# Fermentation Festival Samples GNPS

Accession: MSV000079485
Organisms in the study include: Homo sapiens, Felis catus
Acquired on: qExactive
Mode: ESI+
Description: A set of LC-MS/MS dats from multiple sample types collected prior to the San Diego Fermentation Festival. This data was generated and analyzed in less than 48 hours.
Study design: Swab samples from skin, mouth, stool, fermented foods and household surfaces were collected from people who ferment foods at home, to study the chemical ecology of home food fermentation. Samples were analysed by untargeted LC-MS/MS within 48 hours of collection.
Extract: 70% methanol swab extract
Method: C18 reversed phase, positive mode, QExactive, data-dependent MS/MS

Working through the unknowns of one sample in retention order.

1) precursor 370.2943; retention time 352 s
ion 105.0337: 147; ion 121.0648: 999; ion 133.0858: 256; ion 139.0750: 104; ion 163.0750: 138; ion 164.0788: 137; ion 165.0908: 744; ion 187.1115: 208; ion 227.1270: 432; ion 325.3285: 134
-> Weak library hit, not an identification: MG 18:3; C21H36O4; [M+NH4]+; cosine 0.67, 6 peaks. No confident formula. Small ions: 133.0858 C6H13O3+, 121.0648 C8H9O+. Commonly read as 133.0858 (polyethylene glycol unit), though other structures fit.

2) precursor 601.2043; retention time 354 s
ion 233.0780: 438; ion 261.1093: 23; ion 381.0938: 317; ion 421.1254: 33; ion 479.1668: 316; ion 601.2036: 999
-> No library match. No confident formula.

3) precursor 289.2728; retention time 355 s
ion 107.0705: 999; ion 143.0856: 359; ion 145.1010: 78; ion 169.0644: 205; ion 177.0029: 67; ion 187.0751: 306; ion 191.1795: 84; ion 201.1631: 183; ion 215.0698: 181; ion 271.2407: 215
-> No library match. No confident formula. Small ions: 107.0705 C4H11O3+.

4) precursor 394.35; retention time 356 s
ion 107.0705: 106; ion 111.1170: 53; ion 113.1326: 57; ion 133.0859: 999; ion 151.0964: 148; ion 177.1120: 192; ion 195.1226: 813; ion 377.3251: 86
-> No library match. No confident formula. Small ions: 151.0964 C6H15O4+, 133.0859 C6H13O3+, 113.1326 C8H17+, 111.1170 C8H15+, 107.0705 C4H11O3+. Commonly read as 133.0859 (polyethylene glycol unit), though other structures fit.

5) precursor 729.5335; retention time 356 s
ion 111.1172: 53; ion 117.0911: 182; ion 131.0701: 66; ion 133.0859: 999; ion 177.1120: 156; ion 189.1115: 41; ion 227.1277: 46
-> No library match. No confident formula. Small ions: 133.0859 C6H13O3+, 131.0701 C6H11O3+, 117.0911 C6H13O2+, 111.1172 C8H15+. Commonly read as 133.0859 (polyethylene glycol unit), though other structures fit.

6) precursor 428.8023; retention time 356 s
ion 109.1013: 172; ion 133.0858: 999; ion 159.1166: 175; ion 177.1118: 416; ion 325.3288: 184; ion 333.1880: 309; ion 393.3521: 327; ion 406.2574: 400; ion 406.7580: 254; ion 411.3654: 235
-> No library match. No confident formula. Small ions: 159.1166 C12H15+, 133.0858 C6H13O3+, 109.1013 C8H13+. Commonly read as 133.0858 (polyethylene glycol unit), though other structures fit.

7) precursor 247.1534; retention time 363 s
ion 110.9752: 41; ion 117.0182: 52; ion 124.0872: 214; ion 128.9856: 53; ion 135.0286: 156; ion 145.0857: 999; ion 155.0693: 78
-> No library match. No confident formula. Small ions: 145.0857 C7H13O3+, 117.0182 C4H5O4+.

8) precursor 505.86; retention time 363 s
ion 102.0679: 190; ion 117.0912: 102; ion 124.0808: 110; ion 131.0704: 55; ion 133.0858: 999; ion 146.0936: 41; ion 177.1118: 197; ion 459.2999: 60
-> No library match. No confident formula. Small ions: 133.0858 C6H13O3+, 131.0704 C6H11O3+, 117.0912 C6H13O2+. Commonly read as 133.0858 (polyethylene glycol unit), though other structures fit.

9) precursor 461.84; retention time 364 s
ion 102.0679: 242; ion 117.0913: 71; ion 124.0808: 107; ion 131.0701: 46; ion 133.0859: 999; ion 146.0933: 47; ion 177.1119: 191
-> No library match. No confident formula. Small ions: 133.0859 C6H13O3+, 117.0913 C6H13O2+. Commonly read as 133.0859 (polyethylene glycol unit), though other structures fit.

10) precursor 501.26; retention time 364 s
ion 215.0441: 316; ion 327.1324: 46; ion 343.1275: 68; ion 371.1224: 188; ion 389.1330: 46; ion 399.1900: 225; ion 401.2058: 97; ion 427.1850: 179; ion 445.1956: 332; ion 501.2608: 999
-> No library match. No confident formula.

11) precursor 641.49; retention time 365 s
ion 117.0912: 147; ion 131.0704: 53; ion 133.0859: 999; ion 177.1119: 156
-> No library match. No confident formula. Small ions: 133.0859 C6H13O3+, 131.0704 C6H11O3+, 117.0912 C6H13O2+. Commonly read as 133.0859 (polyethylene glycol unit), though other structures fit.

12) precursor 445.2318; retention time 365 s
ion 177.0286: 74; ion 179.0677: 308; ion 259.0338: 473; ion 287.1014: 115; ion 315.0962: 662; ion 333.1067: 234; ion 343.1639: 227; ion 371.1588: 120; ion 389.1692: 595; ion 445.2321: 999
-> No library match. No confident formula.

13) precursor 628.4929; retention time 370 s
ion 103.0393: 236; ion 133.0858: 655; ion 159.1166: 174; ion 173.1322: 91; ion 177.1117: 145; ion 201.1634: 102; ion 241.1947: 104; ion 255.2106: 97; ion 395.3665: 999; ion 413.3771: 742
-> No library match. No confident formula. Small ions: 173.1322 C13H17+, 159.1166 C12H15+, 133.0858 C6H13O3+, 103.0393 C4H7O3+. Commonly read as 133.0858 (polyethylene glycol unit), though other structures fit.

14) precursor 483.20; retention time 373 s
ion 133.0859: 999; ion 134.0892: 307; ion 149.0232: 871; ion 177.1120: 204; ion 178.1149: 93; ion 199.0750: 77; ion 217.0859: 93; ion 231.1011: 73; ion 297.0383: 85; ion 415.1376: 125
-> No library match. No confident formula. Small ions: 133.0859 C6H13O3+. Commonly read as 133.0859 (polyethylene glycol unit), though other structures fit.

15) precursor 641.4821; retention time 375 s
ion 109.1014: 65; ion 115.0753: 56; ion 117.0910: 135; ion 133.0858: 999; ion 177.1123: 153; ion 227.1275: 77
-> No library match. No confident formula. Small ions: 133.0858 C6H13O3+, 117.0910 C6H13O2+, 115.0753 C6H11O2+, 109.1014 C8H13+. Commonly read as 133.0858 (polyethylene glycol unit), though other structures fit.

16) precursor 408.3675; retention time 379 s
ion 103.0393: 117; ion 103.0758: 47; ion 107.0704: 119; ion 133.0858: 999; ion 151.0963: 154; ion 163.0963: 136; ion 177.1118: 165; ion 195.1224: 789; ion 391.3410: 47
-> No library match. No confident formula. Small ions: 133.0858 C6H13O3+, 107.0704 C4H11O3+, 103.0393 C4H7O3+. Commonly read as 133.0858 (polyethylene glycol unit), though other structures fit.

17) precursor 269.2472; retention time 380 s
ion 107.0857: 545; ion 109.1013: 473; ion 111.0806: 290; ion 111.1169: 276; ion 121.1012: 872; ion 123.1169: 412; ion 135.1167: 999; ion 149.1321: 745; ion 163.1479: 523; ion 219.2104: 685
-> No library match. No confident formula. Small ions: 123.1169 C9H15+, 111.1169 C8H15+, 111.0806 C7H11O+, 109.1013 C8H13+.

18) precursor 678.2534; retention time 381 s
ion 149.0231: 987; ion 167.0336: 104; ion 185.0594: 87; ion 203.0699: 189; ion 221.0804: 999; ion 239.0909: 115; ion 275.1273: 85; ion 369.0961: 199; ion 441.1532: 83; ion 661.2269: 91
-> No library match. No confident formula.

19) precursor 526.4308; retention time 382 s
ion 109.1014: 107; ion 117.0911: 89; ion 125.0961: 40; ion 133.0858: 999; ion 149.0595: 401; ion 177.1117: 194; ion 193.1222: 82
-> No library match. No confident formula. Small ions: 133.0858 C6H13O3+, 117.0911 C6H13O2+, 109.1014 C8H13+. Commonly read as 133.0858 (polyethylene glycol unit), though other structures fit.

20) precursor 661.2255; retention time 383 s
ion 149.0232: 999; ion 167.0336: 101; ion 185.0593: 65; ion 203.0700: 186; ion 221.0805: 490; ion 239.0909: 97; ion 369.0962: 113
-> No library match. No confident formula.

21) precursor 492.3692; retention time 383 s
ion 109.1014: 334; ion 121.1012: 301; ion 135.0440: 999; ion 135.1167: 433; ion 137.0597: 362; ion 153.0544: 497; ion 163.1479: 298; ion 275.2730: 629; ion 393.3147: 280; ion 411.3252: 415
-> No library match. No confident formula. Small ions: 163.1479 C12H19+, 153.0544 C8H9O3+, 135.1167 C10H15+, 121.1012 C9H13+, 109.1014 C8H13+.

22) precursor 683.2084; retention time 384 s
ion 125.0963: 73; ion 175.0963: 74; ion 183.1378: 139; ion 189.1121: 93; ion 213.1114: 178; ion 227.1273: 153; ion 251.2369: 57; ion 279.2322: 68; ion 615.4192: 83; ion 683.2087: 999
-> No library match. No confident formula. Small ions: 125.0963 C8H13O+.

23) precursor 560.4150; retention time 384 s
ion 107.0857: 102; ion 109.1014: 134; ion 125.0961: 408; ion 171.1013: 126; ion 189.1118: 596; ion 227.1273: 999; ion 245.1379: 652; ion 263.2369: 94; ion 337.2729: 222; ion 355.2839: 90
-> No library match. No confident formula. Small ions: 171.1013 C9H15O3+, 125.0961 C8H13O+, 109.1014 C8H13+, 107.0857 C8H11+.

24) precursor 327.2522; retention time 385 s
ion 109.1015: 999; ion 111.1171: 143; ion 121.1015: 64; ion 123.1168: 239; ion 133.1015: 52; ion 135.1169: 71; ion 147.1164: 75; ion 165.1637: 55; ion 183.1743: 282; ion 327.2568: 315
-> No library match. No confident formula. Small ions: 165.1637 C12H21+, 135.1169 C10H15+, 123.1168 C9H15+, 121.1015 C9H13+, 111.1171 C8H15+, 109.1015 C8H13+.

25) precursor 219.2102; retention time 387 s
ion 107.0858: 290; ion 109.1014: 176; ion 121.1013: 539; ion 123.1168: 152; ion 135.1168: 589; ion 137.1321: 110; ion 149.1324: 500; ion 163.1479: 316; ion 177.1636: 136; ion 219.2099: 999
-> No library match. No confident formula. Small ions: 163.1479 C12H19+, 149.1324 C11H17+, 137.1321 C10H17+, 135.1168 C10H15+, 123.1168 C9H15+, 121.1013 C9H13+, 109.1014 C8H13+, 107.0858 C8H11+.

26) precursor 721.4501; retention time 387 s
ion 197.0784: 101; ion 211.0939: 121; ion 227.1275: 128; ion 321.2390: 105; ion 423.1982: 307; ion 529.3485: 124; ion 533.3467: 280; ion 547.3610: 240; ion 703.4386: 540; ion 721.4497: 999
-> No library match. No confident formula.

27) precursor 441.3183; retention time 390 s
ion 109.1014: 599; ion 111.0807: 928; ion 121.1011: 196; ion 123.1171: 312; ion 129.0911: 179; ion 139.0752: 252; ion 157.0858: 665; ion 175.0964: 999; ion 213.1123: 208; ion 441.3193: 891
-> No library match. No confident formula. Small ions: 157.0858 C8H13O3+, 129.0911 C7H13O2+, 123.1171 C9H15+, 121.1011 C9H13+, 111.0807 C7H11O+, 109.1014 C8H13+.

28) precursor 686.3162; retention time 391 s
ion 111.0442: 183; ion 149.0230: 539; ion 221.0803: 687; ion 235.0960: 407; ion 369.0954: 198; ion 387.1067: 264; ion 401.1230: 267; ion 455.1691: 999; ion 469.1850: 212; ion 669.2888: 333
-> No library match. No confident formula. Small ions: 111.0442 C6H7O2+.

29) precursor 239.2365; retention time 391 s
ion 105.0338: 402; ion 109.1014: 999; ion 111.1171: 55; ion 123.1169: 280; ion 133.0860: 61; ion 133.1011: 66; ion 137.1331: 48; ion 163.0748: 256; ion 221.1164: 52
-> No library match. No confident formula. Small ions: 123.1169 C9H15+, 111.1171 C8H15+, 109.1014 C8H13+.

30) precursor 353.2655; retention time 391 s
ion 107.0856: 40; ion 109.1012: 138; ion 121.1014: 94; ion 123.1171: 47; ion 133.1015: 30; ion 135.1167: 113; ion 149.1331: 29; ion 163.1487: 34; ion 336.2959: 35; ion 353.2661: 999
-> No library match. No confident formula. Small ions: 135.1167 C10H15+, 133.1015 C10H13+, 123.1171 C9H15+, 121.1014 C9H13+, 109.1012 C8H13+, 107.0856 C8H11+.

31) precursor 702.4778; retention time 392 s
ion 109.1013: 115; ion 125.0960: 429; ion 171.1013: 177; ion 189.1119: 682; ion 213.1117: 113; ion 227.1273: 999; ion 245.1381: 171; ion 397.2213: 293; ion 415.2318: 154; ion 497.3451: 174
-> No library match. No confident formula. Small ions: 171.1013 C9H15O3+, 125.0960 C8H13O+, 109.1013 C8H13+.

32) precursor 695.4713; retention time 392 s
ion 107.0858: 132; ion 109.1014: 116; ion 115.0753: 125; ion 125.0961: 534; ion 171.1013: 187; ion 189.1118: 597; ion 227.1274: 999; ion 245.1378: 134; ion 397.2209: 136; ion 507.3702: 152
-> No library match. No confident formula. Small ions: 171.1013 C9H15O3+, 125.0961 C8H13O+, 115.0753 C6H11O2+, 109.1014 C8H13+, 107.0858 C8H11+.

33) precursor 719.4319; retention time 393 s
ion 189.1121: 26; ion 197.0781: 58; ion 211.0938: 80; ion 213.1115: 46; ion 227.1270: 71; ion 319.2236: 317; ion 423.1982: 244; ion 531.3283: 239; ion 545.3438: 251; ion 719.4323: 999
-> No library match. No confident formula.

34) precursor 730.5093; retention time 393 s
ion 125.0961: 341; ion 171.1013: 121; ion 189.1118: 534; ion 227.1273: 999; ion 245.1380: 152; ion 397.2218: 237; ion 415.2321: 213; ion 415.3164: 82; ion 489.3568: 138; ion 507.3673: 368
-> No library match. No confident formula. Small ions: 171.1013 C9H15O3+, 125.0961 C8H13O+.
